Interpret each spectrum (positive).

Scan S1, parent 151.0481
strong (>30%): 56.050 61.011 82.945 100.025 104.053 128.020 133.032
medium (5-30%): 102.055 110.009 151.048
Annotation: Composition C5H8N2NaO2+; not identified further. Another ion of the same compound would help confirm this. Some main peaks are unassigned, so the spectrum may be mixed. Observed at 16 s.

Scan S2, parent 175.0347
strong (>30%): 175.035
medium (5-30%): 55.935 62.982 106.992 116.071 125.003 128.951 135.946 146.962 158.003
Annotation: No confident formula. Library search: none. Observed at 91 s.

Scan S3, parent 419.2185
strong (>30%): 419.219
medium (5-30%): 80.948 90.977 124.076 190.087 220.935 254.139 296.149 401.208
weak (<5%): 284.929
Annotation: Composition C22H31N2O6+; not identified further. This scan alone may not settle the call. Observed at 154 s.

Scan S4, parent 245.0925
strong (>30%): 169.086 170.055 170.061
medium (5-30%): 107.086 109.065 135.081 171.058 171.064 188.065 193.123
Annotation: Composition C13H13N2O3+; not identified further. This scan alone may not settle the call. Observed at 182 s.

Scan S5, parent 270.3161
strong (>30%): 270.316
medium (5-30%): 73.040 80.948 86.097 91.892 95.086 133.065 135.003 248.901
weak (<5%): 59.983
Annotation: Best ion formula, uncertain: C18H40N+. Observed at 299 s.

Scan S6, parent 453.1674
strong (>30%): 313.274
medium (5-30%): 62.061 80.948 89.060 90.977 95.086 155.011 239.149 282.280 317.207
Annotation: Small ions: 95.086 C7H11+, 89.060 C4H9O2+, 62.061 C2H8NO+. No confident formula. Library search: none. Observed at 315 s.

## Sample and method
Sample origin: Homo sapiens
Instrument: Q Exactive
Sample: material: serum
Dataset: U19 T1000 Serum Untargeted Metabolomics
MassIVE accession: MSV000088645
